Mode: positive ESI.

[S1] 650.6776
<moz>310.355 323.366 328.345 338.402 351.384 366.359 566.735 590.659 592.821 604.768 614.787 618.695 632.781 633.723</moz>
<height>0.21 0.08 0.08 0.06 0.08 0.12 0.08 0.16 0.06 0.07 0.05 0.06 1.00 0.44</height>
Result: Tentative composition C43H88NO2+. A better scan would help confirm this. tR 4081 s.

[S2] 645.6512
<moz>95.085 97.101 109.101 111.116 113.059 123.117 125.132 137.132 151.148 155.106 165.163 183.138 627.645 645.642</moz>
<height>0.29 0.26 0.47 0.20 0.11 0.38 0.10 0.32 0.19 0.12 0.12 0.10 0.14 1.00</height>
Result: Ranked ion formulas (unconfirmed): C44H85O2+ 0.89. If C44H85O2+: peaks explained: 627.645 C44H83O+, 183.138 C11H19O2+, 165.163 C12H21+, 155.106 C9H15O2+, 151.148 C11H19+, 137.132 C10H17+, 125.132 C9H17+, 123.117 C9H15+, 113.059 C6H9O2+, 111.116 C8H15+, 109.101 C8H13+, 97.101 C7H13+, 95.085 C7H11+. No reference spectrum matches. tR 4083 s.

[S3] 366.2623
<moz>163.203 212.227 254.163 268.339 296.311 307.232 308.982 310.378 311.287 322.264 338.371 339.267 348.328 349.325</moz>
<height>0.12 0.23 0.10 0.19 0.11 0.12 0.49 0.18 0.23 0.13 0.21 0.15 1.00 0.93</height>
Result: Tentative composition C21H36NO4+. tR 4085 s.

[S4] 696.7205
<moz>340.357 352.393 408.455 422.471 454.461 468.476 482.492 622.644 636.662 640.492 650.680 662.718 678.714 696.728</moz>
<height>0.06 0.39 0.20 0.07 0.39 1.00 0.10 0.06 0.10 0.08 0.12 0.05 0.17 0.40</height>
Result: Precursor loses C2H6O to 650.680. Ranked ion formulas (unconfirmed): C45H94NO3+ 0.62. If C45H94NO3+: peaks explained: 650.680 C43H88NO2+, 636.662 C42H86NO2+, 482.492 C31H64NO2+, 468.476 C30H62NO2+, 454.461 C29H60NO2+, 422.471 C29H60N+, 408.455 C28H58N+, 352.393 C24H50N+, 340.357 C22H46NO+. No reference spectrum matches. tR 4086 s.

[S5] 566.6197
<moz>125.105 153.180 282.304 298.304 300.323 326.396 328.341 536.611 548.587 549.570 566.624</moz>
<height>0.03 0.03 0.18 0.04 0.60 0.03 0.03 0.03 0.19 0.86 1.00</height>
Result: Tentative composition C38H80NO+. A better scan would help confirm this. tR 4091 s.

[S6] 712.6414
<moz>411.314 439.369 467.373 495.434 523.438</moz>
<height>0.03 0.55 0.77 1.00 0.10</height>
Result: Tentative composition C43H86NO6+. Some main peaks are unassigned, so the spectrum may be mixed. tR 4096 s.

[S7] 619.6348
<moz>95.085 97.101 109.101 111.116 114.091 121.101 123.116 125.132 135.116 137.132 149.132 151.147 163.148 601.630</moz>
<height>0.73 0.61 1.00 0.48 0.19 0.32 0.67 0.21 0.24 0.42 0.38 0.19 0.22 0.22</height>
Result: Likely formula C42H82O2 ([M+H]+, ion C42H83O2+). tR 4099 s.
Peak formulas, by exact mass: 163.148 C12H19+; 151.147 C11H19+; 149.132 C11H17+; 137.132 C10H17+; 135.116 C10H15+; 125.132 C9H17+; 123.116 C9H15+; 121.101 C9H13+; 111.116 C8H15+; 109.101 C8H13+; 97.101 C7H13+; 95.085 C7H11+

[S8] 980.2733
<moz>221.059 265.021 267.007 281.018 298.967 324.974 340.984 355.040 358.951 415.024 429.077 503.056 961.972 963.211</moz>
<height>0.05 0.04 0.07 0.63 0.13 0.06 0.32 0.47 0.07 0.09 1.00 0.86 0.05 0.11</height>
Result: Likely siloxane background ion. A better scan would help confirm this. tR 4102 s.

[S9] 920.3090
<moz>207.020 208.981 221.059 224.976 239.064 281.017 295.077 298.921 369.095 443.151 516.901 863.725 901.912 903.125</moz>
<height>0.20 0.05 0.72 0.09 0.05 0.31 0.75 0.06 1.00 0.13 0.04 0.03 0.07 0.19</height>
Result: Likely siloxane background ion. A better scan would help confirm this. tR 4102 s.

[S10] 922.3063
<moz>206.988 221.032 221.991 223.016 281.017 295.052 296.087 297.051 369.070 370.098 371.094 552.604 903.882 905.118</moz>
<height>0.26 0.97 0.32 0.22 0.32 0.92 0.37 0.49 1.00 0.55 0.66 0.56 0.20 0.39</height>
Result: Likely siloxane background ion. A better scan would help confirm this. tR 4103 s.

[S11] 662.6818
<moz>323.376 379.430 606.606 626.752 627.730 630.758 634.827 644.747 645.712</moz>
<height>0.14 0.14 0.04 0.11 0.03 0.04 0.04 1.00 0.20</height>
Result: Likely inorganic or metal-containing ion. tR 4104 s.

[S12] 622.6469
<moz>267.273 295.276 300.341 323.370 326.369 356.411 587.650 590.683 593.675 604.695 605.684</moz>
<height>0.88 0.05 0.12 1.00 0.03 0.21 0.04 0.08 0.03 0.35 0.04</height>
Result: Tentative composition C41H84NO2+. A better scan would help confirm this. tR 4105 s.

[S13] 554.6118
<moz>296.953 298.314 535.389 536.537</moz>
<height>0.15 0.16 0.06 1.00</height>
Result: Likely inorganic or metal-containing ion. tR 4106 s.

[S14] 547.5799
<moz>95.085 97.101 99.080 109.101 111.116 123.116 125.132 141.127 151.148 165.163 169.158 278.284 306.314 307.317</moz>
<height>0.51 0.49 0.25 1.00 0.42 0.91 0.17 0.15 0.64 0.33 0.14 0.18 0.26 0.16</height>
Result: Tentative composition C38H75O+. tR 4106 s.
Peak formulas, by exact mass: 169.158 C11H21O+; 165.163 C12H21+; 151.148 C11H19+; 141.127 C9H17O+; 125.132 C9H17+; 123.116 C9H15+; 111.116 C8H15+; 109.101 C8H13+; 99.080 C6H11O+; 97.101 C7H13+; 95.085 C7H11+

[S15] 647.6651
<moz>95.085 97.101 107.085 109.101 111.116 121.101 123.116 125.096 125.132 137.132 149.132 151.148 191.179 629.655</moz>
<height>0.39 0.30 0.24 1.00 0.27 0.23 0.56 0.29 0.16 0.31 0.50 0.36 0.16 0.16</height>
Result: Likely formula C44H86O2 ([M+H]+, ion C44H87O2+). tR 4107 s.
Peak formulas, by exact mass: 629.655 C44H85O+ (H2O lost); 191.179 C14H23+; 151.148 C11H19+; 149.132 C11H17+; 137.132 C10H17+; 125.132 C9H17+; 125.096 C8H13O+; 123.116 C9H15+; 121.101 C9H13+; 111.116 C8H15+; 109.101 C8H13+; 107.085 C8H11+; 97.101 C7H13+; 95.085 C7H11+

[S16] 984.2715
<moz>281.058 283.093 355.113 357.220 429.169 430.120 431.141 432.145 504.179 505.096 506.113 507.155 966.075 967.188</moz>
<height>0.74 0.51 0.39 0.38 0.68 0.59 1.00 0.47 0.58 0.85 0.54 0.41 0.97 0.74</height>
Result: Likely siloxane background ion. A better scan would help confirm this. tR 4108 s.

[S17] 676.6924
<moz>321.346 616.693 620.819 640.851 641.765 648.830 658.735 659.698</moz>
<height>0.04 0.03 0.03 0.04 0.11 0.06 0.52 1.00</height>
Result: Likely inorganic or metal-containing ion. tR 4120 s.

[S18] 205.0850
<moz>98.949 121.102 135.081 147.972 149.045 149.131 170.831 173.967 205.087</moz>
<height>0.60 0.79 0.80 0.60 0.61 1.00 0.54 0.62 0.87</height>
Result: Tentative composition C12H13O3+. The call may need more than this one scan. tR 4121 s.

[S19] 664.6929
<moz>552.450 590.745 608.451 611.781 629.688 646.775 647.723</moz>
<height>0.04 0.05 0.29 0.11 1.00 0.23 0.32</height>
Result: Composition C44H90NO2+; not identified further. A better scan would help confirm this. tR 4132 s.

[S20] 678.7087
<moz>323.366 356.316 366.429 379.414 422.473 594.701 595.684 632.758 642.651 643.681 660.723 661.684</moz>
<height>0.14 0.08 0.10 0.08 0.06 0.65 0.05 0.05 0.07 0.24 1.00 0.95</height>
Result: Tentative composition C45H92NO2+. tR 4138 s.

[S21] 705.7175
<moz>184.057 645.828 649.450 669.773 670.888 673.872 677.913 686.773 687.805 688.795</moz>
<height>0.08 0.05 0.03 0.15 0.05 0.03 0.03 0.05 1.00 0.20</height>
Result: Tentative composition C46H93N2O2+. A better scan would help confirm this. Some main peaks are unassigned, so the spectrum may be mixed. tR 4142 s.

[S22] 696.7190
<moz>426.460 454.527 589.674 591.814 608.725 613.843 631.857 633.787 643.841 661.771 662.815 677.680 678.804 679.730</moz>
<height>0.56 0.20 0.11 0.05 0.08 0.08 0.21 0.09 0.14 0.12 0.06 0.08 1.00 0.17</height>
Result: Likely inorganic or metal-containing ion. tR 4144 s.

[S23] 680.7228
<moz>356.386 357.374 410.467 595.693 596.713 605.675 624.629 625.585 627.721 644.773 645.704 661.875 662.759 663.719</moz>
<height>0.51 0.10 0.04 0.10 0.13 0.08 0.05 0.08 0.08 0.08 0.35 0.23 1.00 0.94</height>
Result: Likely inorganic or metal-containing ion. tR 4145 s.

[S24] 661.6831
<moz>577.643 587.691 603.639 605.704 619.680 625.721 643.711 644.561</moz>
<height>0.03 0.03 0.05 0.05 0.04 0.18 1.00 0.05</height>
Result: Likely inorganic or metal-containing ion. tR 4147 s.

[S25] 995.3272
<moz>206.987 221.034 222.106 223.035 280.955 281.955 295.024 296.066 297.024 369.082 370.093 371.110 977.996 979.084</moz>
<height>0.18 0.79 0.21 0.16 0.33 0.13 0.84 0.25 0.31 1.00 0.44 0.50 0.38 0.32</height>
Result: Likely siloxane background ion. A better scan would help confirm this. tR 4149 s.

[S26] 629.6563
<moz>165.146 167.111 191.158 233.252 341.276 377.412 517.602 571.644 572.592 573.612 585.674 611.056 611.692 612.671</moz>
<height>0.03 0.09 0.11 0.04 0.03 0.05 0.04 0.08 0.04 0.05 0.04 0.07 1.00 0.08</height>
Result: Tentative composition C44H85O+. A better scan would help confirm this. tR 4153 s.

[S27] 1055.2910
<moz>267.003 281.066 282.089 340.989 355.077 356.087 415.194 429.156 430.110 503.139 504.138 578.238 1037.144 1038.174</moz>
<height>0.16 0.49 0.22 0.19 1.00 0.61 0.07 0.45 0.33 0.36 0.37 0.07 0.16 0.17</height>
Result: Likely siloxane background ion. A better scan would help confirm this. tR 4156 s.

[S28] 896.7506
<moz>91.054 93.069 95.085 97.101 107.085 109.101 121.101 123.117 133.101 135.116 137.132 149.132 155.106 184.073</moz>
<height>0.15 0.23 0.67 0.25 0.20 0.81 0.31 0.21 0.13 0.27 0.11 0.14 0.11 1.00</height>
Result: Low-mass fragments fit 155.106 C9H15O2+, 149.132 C11H17+, 137.132 C10H17+, 135.116 C10H15+, 133.101 C10H13+, 123.117 C9H15+, 121.101 C9H13+, 109.101 C8H13+, 107.085 C8H11+, 97.101 C7H13+, 95.085 C7H11+, 93.069 C7H9+, 91.054 C7H7+. No confident formula. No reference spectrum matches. tR 4163 s.

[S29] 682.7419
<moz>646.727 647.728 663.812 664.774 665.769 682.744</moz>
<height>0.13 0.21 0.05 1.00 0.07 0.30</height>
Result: Likely inorganic or metal-containing ion. A better scan would help confirm this. tR 4164 s.

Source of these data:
Organism or sample type: Homo sapiens
Mass spectrometer: LTQ Orbitrap Velos
Study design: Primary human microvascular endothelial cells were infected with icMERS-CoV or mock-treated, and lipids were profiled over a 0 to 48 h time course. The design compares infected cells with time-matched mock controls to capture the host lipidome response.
Extract: MPLEx chloroform phase (lipids)
Time: 12 h
Material: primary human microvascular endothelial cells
Treatment: mock infection
Method: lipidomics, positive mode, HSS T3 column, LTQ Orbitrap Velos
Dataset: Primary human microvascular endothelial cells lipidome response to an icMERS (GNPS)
Tags: omics, lipidomics, MERS-CoV
Accession: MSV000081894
